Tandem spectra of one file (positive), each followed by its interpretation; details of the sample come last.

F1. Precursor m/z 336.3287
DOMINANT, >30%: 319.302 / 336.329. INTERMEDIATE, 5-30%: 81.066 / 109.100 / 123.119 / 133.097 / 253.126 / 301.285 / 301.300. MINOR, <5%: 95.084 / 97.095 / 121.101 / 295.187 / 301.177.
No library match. No formula scored well. Precursor loses NH3 to 319.302. Low-mass fragments fit 133.097 C5H13N2O2+, 121.101 C9H13+. Elutes at 3.9 min.

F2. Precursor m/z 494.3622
DOMINANT, >30%: 494.359 [precursor]. INTERMEDIATE, 5-30%: 102.128 [C6H16N+] / 322.346 [C22H44N+] / 340.359 [C22H46NO+] / 420.329 / 476.239 / 476.345 / 477.403. MINOR, <5%: 103.132 / 277.217 / 413.094 / 451.307 / 459.390 / 476.214.
Tentatively the lipid LPE O-20:1 (C25H52NO6P, [M+H]+). Elutes at 3.9 min.

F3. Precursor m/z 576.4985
DOMINANT, >30%: 279.232 [C18H31O2+] / 559.471 [C36H63O4+] / 576.499 [precursor]. INTERMEDIATE, 5-30%: 523.453 [C36H59O2+] / 541.461 [C36H61O3+] / 558.459. MINOR, <5%: 137.131 / 277.210 / 319.260 / 375.332 / 389.343 / 403.362 / 425.349 / 505.446.
Likely formula C36H62O4 ([M+NH4]+, ion C36H66NO4+). A better scan would help confirm this. Elutes at 3.9 min.

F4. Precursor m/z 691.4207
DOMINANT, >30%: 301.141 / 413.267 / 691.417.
Ion formula probably C40H60NaO8+. A better scan would help confirm this. Elutes at 3.9 min.

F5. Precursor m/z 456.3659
DOMINANT, >30%: 351.326 [C23H43O2+] / 439.344 [C26H47O5+] / 456.370 [precursor]. INTERMEDIATE, 5-30%: 315.304 [C23H39+] / 317.321 [C23H41+] / 333.317 [C23H41O+] / 335.329 [C23H43O+] / 361.314 / 379.317 / 395.354 / 414.266 / 415.274 / 421.329 [C26H45O4+]. MINOR, <5%: 377.342 [C25H45O2+].
Likely formula C26H46O5 ([M+NH4]+, ion C26H50NO5+). Elutes at 4.0 min.
Chance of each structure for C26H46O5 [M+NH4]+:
CCCCCCCCCCCCCCCCCC=C1CC(CO)(COC(C)=O)OC1=O: 0.23
none of these: 0.77

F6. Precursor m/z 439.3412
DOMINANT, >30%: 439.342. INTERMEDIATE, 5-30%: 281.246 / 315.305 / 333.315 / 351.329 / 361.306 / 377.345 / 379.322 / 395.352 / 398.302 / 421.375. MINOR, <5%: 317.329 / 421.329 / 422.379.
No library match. No formula scored well. Precursor loses H2O to 421.329. Elutes at 4.0 min.

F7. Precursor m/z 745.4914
DOMINANT, >30%: 219.175 [C15H23O+] / 745.493 [precursor]. INTERMEDIATE, 5-30%: 728.466 [C44H62N3O6+]. MINOR, <5%: 163.112 [C11H15O+] / 203.141 / 672.405.
Tentatively CC(C)(C)c1cc(Cn2c(=O)n(Cc3cc(C(C)(C)C)c(O)c(C(C)(C)C)c3)c(=O)n(Cc3cc(C(C)(C)C)c(O)c(C(C)(C)C)c3)c2=O)ccc1O (C44H61N3O6, [M+NH4]+). Class: Benzene and substituted derivatives. Elutes at 4.2 min.
Chance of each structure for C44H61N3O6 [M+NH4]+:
CC(C)(C)c1cc(Cn2c(=O)n(Cc3cc(C(C)(C)C)c(O)c(C(C)(C)C)c3)c(=O)n(Cc3cc(C(C)(C)C)c(O)c(C(C)(C)C)c3)c2=O)ccc1O: 0.67
none of these: 0.33

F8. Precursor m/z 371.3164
DOMINANT, >30%: 129.053 / 371.316 [precursor]. INTERMEDIATE, 5-30%: 59.062 / 101.059 [C5H9O2+] / 111.044 [C6H7O2+] / 147.064 [C6H11O4+] / 241.181 [C14H25O3+] / 259.190 [C14H27O4+] / 268.975. MINOR, <5%: 57.072 / 71.085 [C5H11+] / 113.130 / 166.949 / 268.263.
Ion formula probably C22H43O4+. Class: Fatty Acyls. A better scan would help confirm this. Elutes at 4.2 min.

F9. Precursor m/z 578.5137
DOMINANT, >30%: 561.486 [C36H65O4+] / 578.512 [precursor]. INTERMEDIATE, 5-30%: 279.235 / 525.466 [C36H61O2+] / 543.480 [C36H63O3+]. MINOR, <5%: 265.979 / 280.237 / 281.237 / 293.253 / 307.261 / 391.362 / 405.371 / 449.364 / 560.485.
Likely formula C36H64O4 ([M+NH4]+, ion C36H68NO4+). Class: Fatty Acyls. Elutes at 4.3 min.
Chance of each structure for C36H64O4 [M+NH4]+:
CCCCCCC1C=CC(CCCCCCCC(=O)O)C(C=CCCCCCCCC(=O)O)C1CCCCCC: 0.30
CCCCCC=CCC1C(CCCCCC)C=CC(CCCCCCCC(=O)O)C1CCCCCCCC(=O)O: 0.13
CCCCCC1C=CC(CCCCCCCCC(=O)O)C(C=CCCCCCCCCC(=O)O)C1CCCCC: 0.09
none of these: 0.48

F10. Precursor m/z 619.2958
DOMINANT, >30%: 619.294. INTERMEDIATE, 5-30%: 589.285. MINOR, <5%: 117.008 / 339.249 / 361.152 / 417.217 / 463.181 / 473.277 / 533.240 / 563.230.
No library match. No formula scored well. Precursor loses CH2O to 589.285, C4H8 to 563.230. Elutes at 4.3 min.

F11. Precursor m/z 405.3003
DOMINANT, >30%: 149.024 [C8H5O3+] / 405.302 [precursor]. INTERMEDIATE, 5-30%: 57.071 / 71.087 / 113.132 [C8H17+] / 127.149 [C9H19+] / 261.150 [C16H21O3+] / 275.164 [C17H23O3+] / 293.175 [C17H25O4+]. MINOR, <5%: 59.062 / 85.101 [C6H13+] / 167.035 [C8H7O4+] / 322.910 / 345.229.
Tentatively 2-O-(6-methylheptyl) 1-O-nonyl benzene-1,2-dicarboxylate, CCCCCCCCCOC(=O)c1ccccc1C(=O)OCCCCCC(C)C or a related isomer (C25H40O4, [M+H]+). Class: Benzene and substituted derivatives. Elutes at 4.4 min.

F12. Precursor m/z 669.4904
DOMINANT, >30%: 669.494 [precursor]. INTERMEDIATE, 5-30%: 486.429 / 610.422 [C32H62NNaO6P+]. MINOR, <5%: 59.063.
Likely formula C35H71N2O6P ([M+Na]+, ion C35H71N2NaO6P+). Class: Sphingolipids. Elutes at 4.4 min.

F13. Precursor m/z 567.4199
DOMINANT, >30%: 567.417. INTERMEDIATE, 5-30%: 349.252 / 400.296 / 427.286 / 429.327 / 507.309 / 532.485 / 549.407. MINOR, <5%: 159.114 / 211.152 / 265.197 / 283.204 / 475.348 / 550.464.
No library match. No formula scored well. Precursor loses H2O to 549.407. Elutes at 4.6 min.

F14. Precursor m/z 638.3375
DOMINANT, >30%: 621.313 [C33H51O7P2+]. INTERMEDIATE, 5-30%: 509.187 [C25H35O7P2+] / 565.251 [C29H43O7P2+] / 638.339 [precursor]. MINOR, <5%: 223.052 / 271.205 / 279.115 / 335.175 / 377.092 / 453.122 [C21H27O7P2+].
Ion formula probably C33H54NO7P2+. Elutes at 4.6 min.
Chance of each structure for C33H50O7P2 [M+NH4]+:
CC(C)(C)c1ccc(OP2OCC3(CO2)COP(=O)(Oc2ccc(C(C)(C)C)cc2C(C)(C)C)OC3)c(C(C)(C)C)c1: 0.39
none of these: 0.61

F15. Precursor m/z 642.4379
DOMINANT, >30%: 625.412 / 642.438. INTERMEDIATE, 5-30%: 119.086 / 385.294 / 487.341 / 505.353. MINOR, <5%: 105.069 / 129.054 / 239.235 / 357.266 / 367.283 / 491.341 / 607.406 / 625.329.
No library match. Candidate ion formulas, none certain: C38H60NO7+ (score 0.67, explains 93%). If right, neutral C38H56O7, [M+NH4]+. Assuming C38H60NO7+: main product ions: 625.412 C38H57O7+, 505.353 C30H49O6+, 487.341 C30H47O5+, 385.294 C22H41O5+, 119.086 C9H11+. Elutes at 4.6 min.

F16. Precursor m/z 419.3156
DOMINANT, >30%: 149.024 / 419.317. INTERMEDIATE, 5-30%: 57.072 / 71.087 / 85.102 / 127.149 / 275.166 / 293.174. MINOR, <5%: 148.120 / 167.037 / 231.011 / 307.049 / 337.177 / 363.100.
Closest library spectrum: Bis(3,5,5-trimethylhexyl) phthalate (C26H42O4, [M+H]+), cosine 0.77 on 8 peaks; too weak to name it. No formula scored well. Low-mass fragments fit 85.102 C6H13+. Elutes at 4.7 min.

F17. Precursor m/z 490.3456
DOMINANT, >30%: 361.192 [C21H30O3P+] / 417.257 [C25H38O3P+] / 473.319 [C29H46O3P+]. INTERMEDIATE, 5-30%: 305.129 [C17H22O3P+] / 490.351. MINOR, <5%: 100.112 / 249.068.
Ion formula probably C29H49NO3P+. Class: Benzene and substituted derivatives. Elutes at 4.7 min.
Chance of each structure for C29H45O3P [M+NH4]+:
bis(2,4-ditert-butylphenyl) methyl phosphite, COP(Oc1ccc(C(C)(C)C)cc1C(C)(C)C)Oc1ccc(C(C)(C)C)cc1C(C)(C)C: 0.30
CC(C)(C)c1ccc(OP(C)(=O)Oc2ccc(C(C)(C)C)cc2C(C)(C)C)c(C(C)(C)C)c1: 0.11
none of these: 0.59

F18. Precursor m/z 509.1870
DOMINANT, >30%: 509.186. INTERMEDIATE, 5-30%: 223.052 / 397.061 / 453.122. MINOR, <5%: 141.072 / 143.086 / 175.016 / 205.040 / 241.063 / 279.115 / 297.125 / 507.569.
Reads as metal adduct ion. Elutes at 4.7 min.

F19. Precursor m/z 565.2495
DOMINANT, >30%: 509.187 [C25H35O7P2+] / 565.250 [precursor]. INTERMEDIATE, 5-30%: 223.052 [C11H12O3P+] / 279.115 / 335.178 / 453.123 [C21H27O7P2+]. MINOR, <5%: 159.081 / 205.041 / 215.144 [C15H19O+] / 241.066 / 271.206 [C19H27O+] / 297.125 / 397.060 [C17H19O7P2+] / 413.332.
Ion formula probably C29H43O7P2+. Elutes at 4.7 min.

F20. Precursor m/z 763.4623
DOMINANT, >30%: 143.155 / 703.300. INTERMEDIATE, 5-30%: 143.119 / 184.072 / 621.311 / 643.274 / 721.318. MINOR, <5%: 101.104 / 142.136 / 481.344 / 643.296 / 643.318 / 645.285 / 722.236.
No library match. No formula scored well. Low-mass fragments fit 143.155 C8H19N2+, 143.119 C7H15N2O+. Elutes at 4.8 min.

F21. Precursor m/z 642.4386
DOMINANT, >30%: 625.412 [C38H57O7+] / 642.437 [precursor]. INTERMEDIATE, 5-30%: 105.070 [C8H9+] / 385.293 [C22H41O5+] / 505.357. MINOR, <5%: 129.055 / 519.336 / 607.396.
Ion formula probably C38H60NO7+. Elutes at 5.0 min.
Chance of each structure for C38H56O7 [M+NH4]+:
CCCCCCCCCCCCCCCC(=O)OCC(O)C1OC(c2ccc(C)cc2)OC2COC(c3ccc(C)cc3)OC21 (in silico): 0.10
none of these: 0.90

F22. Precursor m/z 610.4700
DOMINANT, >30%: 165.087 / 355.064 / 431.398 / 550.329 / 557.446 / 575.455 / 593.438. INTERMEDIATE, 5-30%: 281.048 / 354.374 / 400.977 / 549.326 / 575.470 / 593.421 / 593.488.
Ion formula probably C35H64NO7+. Elutes at 5.1 min.

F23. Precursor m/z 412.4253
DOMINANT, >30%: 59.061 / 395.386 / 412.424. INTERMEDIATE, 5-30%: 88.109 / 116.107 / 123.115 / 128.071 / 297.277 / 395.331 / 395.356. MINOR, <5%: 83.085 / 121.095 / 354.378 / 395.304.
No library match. No formula scored well. Low-mass fragments fit 128.071 C6H10NO2+, 59.061 C2H7N2+. Elutes at 5.1 min.

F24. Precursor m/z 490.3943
DOMINANT, >30%: 100.113 [C6H14N+]. INTERMEDIATE, 5-30%: 83.084 [C6H11+] / 212.138 / 213.114 / 327.289 [C20H39O3+] / 361.157 / 417.214 / 455.348 [C30H47O3+] / 472.407 / 473.275 / 473.301. MINOR, <5%: 88.114 / 169.085 / 472.430.
Likely formula C30H51NO4 ([M+H]+, ion C30H52NO4+). A better scan would help confirm this. Elutes at 5.1 min.

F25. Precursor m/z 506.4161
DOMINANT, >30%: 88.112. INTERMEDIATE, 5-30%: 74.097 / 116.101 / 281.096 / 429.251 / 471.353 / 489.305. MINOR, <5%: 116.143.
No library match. No formula scored well. Low-mass fragments fit 88.112 C5H14N+, 74.097 C4H12N+. Elutes at 5.1 min.

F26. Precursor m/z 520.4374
DOMINANT, >30%: 88.111 [C5H14N+] / 520.435 [precursor]. INTERMEDIATE, 5-30%: 184.075 [C12H10NO+] / 385.297 / 502.383 / 503.318 / 503.357. MINOR, <5%: 102.127 [C6H16N+] / 129.102 / 177.110 / 371.112 / 377.101 / 485.403 / 503.413.
Ion formula probably C32H58NO4+. Elutes at 5.1 min.

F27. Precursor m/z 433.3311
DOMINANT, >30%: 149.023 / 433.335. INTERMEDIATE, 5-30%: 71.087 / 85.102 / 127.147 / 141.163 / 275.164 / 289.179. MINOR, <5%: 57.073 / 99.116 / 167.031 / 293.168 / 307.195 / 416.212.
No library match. No formula scored well. Low-mass fragments fit 141.163 C10H21+, 127.147 C9H19+, 99.116 C7H15+. Elutes at 5.1 min.

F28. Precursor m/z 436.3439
DOMINANT, >30%: 149.024 [C8H5O3+] / 391.284 [C24H39O4+] / 436.341 [precursor]. INTERMEDIATE, 5-30%: 167.032 / 261.153 / 279.155 / 377.130 / 419.168 / 419.314 [C26H43O4+]. MINOR, <5%: 261.043 / 390.041 / 419.149 / 419.339 / 419.361.
Likely Diisononyl phthalate, CC(C)CCCCCCOC(=O)c1ccccc1C(=O)OCCCCCCC(C)C or a close isomer (C26H42O4, [M+NH4]+). Class: Benzene and substituted derivatives. A better scan would help confirm this. Elutes at 5.1 min.
Chance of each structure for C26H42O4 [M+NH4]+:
Diisononyl phthalate, CC(C)CCCCCCOC(=O)c1ccccc1C(=O)OCCCCCCC(C)C: 0.71
Bis(3,5,5-trimethylhexyl) phthalate, CC(CCOC(=O)c1ccccc1C(=O)OCCC(C)CC(C)(C)C)CC(C)(C)C: 0.06
Dinonyl phthalate, CCCCCCCCCOC(=O)c1ccccc1C(=O)OCCCCCCCCC: 0.03
none of these: 0.20

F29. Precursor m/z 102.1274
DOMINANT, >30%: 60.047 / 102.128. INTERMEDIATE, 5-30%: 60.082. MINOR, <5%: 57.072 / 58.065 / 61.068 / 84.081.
Ion formula probably C6H16N+. Much of the strong signal is not assigned to this ion. Elutes at 5.2 min.

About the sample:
Sample metadata: run type: pooled QC; method: positive mode QTOF
Project: Metabolomics Workbench ST000677 - GNPS - Nonalcoholic steatohepatitis (NASH) changes with S.Q. Leptin administrations
Tags: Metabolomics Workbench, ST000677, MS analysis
